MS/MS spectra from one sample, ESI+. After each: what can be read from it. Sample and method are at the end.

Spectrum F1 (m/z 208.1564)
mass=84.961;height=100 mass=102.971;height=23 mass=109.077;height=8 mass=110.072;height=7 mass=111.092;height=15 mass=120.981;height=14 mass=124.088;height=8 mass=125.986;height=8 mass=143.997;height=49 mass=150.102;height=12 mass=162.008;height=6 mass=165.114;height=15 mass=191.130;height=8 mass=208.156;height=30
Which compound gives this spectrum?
Fragments with one fitting formula: 111.092 C6H11N2+. No confident formula. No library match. tR 4507 s.

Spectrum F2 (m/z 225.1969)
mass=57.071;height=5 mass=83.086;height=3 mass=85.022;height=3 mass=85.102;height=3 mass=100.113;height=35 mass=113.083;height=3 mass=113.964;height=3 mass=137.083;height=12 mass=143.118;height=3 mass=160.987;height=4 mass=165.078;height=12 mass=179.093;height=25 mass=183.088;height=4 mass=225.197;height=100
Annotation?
Fragments with one fitting formula: 100.113 C6H14N+, 85.102 C6H13+, 83.086 C6H11+, 57.071 C4H9+. No confident formula. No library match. tR 4489 s.

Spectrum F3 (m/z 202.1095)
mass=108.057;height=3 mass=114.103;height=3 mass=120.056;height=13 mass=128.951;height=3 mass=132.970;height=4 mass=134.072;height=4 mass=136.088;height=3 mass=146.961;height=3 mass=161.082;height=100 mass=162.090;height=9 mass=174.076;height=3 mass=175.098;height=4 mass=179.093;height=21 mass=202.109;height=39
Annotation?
No confident formula. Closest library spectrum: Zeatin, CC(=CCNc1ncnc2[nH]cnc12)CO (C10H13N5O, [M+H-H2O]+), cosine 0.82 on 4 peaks; too weak to name it. tR 4502 s.

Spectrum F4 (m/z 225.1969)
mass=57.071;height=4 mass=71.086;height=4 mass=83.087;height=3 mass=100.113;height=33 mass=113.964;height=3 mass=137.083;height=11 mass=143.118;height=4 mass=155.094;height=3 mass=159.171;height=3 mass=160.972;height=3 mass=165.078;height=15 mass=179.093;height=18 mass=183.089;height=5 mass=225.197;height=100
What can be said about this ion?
Fragments with one fitting formula: 100.113 C6H14N+, 83.087 C6H11+, 71.086 C5H11+, 57.071 C4H9+. No confident formula. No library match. tR 4496 s.

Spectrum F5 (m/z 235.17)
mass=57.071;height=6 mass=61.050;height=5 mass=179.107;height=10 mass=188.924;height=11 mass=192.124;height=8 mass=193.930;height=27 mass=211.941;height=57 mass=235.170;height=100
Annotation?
Fragments with one fitting formula: 57.071 C4H9+. No confident formula. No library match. tR 4493 s.

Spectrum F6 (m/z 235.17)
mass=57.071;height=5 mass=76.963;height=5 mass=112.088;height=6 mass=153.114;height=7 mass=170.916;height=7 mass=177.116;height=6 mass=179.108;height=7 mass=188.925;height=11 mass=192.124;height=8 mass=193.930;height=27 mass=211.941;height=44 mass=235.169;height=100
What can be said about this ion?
Fragments with one fitting formula: 57.071 C4H9+. No confident formula. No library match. tR 4490 s.

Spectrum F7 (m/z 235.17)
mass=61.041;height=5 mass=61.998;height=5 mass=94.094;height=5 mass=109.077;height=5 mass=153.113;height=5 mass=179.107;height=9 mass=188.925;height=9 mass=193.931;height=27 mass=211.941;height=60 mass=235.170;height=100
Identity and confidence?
No confident formula. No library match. tR 4491 s.

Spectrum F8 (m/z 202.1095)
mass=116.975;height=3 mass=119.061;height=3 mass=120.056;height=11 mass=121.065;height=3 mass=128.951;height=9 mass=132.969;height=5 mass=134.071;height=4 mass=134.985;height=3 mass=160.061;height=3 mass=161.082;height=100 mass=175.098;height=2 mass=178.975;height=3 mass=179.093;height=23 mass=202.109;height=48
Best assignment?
No confident formula. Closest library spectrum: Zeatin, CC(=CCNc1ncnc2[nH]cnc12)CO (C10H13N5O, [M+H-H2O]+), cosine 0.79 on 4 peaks; too weak to name it. tR 4508 s.

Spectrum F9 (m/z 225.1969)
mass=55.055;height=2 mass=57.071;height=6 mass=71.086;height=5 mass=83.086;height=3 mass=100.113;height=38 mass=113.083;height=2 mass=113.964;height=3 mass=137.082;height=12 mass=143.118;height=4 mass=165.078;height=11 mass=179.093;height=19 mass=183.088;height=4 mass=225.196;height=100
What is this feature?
Fragments with one fitting formula: 100.113 C6H14N+, 83.086 C6H11+, 71.086 C5H11+, 57.071 C4H9+, 55.055 C4H7+. No confident formula. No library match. tR 4494 s.

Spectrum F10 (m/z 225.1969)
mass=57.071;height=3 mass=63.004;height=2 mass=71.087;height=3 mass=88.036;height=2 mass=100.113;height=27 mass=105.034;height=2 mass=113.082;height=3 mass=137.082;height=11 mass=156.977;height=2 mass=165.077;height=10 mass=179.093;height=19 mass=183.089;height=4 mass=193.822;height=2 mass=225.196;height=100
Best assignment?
Fragments with one fitting formula: 100.113 C6H14N+, 71.087 C5H11+, 57.071 C4H9+. No confident formula. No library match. tR 4502 s.

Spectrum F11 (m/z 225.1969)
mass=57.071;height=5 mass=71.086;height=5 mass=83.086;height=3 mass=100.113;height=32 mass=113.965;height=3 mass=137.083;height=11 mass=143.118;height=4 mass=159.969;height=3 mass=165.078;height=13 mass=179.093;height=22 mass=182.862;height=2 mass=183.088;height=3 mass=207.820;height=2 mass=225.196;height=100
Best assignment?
Fragments with one fitting formula: 100.113 C6H14N+, 83.086 C6H11+, 71.086 C5H11+, 57.071 C4H9+. No confident formula. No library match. tR 4497 s.

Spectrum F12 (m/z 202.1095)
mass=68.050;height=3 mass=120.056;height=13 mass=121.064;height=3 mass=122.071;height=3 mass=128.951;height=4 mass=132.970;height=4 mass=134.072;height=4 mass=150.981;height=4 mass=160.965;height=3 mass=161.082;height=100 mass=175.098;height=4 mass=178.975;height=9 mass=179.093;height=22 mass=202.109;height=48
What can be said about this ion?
No confident formula. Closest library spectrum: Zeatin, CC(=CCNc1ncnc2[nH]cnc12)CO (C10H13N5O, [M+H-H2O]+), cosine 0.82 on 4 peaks; too weak to name it. tR 4496 s.

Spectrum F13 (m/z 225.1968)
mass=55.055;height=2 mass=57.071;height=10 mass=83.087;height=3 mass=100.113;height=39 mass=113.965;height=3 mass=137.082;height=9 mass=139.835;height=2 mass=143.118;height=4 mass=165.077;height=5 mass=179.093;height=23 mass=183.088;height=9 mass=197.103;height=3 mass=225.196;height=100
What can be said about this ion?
Fragments with one fitting formula: 100.113 C6H14N+, 83.087 C6H11+, 57.071 C4H9+. No confident formula. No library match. tR 4500 s.

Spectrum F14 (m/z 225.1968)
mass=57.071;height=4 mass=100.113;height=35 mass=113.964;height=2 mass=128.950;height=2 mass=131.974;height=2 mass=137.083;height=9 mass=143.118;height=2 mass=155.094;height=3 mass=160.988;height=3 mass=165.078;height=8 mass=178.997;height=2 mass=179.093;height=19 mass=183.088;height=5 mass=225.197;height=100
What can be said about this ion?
Fragments with one fitting formula: 100.113 C6H14N+, 57.071 C4H9+. No confident formula. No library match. tR 4505 s.

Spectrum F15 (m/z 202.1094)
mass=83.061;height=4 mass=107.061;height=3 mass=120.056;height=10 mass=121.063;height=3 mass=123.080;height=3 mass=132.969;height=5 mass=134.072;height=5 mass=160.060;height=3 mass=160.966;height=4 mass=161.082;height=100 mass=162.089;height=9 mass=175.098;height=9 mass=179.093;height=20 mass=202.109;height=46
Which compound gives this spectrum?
No confident formula. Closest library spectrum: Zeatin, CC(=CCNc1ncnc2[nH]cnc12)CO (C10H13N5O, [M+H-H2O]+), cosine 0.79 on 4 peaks; too weak to name it. tR 4504 s.

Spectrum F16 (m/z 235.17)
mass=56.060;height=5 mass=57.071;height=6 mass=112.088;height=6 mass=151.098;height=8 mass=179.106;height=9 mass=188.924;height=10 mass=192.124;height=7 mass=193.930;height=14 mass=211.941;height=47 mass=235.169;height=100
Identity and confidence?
Fragments with one fitting formula: 57.071 C4H9+. No confident formula. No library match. tR 4508 s.

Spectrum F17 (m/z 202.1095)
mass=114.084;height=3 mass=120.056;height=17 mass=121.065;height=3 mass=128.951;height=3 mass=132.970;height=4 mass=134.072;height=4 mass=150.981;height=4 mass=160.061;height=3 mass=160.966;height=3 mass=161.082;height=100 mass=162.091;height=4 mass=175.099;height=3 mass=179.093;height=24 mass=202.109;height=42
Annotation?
No confident formula. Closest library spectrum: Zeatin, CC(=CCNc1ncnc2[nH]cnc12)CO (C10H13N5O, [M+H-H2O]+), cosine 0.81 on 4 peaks; too weak to name it. tR 4506 s.

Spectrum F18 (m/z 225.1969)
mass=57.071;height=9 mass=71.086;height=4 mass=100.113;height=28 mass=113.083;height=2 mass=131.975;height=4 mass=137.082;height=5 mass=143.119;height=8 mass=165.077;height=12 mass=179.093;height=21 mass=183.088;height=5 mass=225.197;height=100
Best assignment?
Fragments with one fitting formula: 100.113 C6H14N+, 71.086 C5H11+, 57.071 C4H9+. No confident formula. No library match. tR 4491 s.

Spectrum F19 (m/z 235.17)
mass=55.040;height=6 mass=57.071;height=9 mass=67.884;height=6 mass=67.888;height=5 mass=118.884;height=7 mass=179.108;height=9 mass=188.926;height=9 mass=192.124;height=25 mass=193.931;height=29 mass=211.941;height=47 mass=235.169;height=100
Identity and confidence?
Fragments with one fitting formula: 57.071 C4H9+. No confident formula. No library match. tR 4499 s.

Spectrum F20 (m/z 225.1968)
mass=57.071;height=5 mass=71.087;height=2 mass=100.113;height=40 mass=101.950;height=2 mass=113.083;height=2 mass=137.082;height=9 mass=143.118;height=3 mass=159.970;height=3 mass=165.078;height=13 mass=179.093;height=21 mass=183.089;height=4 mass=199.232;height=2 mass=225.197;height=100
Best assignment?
Fragments with one fitting formula: 100.113 C6H14N+, 71.087 C5H11+, 57.071 C4H9+. No confident formula. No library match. tR 4499 s.

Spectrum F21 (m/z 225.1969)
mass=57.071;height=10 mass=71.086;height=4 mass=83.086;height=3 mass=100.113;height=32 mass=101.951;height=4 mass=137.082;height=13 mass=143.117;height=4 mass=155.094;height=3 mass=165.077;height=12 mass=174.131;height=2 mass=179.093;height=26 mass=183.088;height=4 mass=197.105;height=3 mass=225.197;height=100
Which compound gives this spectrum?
Fragments with one fitting formula: 100.113 C6H14N+, 83.086 C6H11+, 71.086 C5H11+, 57.071 C4H9+. No confident formula. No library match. tR 4508 s.

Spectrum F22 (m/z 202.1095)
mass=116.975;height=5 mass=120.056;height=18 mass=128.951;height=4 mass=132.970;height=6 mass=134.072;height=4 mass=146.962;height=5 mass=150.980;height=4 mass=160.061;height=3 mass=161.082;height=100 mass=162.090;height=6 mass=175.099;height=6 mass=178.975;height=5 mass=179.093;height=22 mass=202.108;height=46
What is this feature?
No confident formula. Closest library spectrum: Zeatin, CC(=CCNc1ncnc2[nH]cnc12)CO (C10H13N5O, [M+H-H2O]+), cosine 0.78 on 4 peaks; too weak to name it. tR 4493 s.

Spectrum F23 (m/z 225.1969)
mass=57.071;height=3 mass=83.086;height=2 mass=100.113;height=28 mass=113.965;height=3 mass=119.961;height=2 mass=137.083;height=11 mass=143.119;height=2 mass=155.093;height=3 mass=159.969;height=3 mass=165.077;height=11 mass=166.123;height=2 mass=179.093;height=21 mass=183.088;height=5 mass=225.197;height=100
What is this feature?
Fragments with one fitting formula: 100.113 C6H14N+, 83.086 C6H11+, 57.071 C4H9+. No confident formula. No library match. tR 4492 s.

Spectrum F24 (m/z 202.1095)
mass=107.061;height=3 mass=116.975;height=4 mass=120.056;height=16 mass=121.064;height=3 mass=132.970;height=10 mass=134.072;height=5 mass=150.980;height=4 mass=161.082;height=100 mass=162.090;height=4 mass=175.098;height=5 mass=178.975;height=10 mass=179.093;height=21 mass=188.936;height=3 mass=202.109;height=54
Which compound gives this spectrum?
No confident formula. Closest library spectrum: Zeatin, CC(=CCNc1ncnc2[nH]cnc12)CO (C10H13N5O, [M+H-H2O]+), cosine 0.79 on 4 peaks; too weak to name it. tR 4499 s.

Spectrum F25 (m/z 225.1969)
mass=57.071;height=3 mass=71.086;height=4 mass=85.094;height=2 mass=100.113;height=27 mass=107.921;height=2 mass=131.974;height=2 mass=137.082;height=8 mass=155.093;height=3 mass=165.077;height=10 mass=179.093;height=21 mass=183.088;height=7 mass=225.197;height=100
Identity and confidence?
Fragments with one fitting formula: 100.113 C6H14N+, 71.086 C5H11+, 57.071 C4H9+. No confident formula. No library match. tR 4506 s.

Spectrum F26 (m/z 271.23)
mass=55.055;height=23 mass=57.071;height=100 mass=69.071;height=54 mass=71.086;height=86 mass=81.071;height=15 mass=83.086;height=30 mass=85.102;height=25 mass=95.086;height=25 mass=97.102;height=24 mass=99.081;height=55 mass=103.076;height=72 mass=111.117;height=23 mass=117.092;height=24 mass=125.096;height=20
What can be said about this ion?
Fragments with one fitting formula: 97.102 C7H13+, 95.086 C7H11+, 85.102 C6H13+, 83.086 C6H11+, 81.071 C6H9+, 71.086 C5H11+, 69.071 C5H9+, 57.071 C4H9+, 55.055 C4H7+. No confident formula. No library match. tR 4499 s.

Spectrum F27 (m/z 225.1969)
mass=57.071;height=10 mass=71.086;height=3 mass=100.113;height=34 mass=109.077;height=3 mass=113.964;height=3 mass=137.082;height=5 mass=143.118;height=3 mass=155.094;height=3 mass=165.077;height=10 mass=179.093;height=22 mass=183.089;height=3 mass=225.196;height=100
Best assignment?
Fragments with one fitting formula: 109.077 C6H9N2+, 100.113 C6H14N+, 71.086 C5H11+, 57.071 C4H9+. No confident formula. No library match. tR 4503 s.

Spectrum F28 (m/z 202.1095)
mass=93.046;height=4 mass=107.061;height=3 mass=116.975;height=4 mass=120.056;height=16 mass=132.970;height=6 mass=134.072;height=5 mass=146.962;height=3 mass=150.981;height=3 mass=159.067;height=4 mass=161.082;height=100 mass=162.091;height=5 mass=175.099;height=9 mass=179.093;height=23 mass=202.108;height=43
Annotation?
No confident formula. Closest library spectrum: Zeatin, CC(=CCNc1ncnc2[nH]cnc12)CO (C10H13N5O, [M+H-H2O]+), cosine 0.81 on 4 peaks; too weak to name it. tR 4505 s.

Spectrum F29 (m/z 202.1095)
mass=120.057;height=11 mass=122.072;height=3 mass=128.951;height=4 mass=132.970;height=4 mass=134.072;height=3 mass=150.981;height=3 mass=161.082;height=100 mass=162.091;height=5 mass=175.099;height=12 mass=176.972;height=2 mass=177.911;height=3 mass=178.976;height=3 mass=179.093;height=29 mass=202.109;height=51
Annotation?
No confident formula. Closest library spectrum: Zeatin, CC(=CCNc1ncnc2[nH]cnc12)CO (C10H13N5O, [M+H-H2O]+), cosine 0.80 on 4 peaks; too weak to name it. tR 4494 s.

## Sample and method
Species: Streptomyces coelicolor
Acquired on: Diones UltiMate 3000
Preparation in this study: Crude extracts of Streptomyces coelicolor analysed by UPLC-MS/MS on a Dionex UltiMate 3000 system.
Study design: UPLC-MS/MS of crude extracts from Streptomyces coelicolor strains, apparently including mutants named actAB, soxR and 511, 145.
Dataset: Streptomyces data August 2019
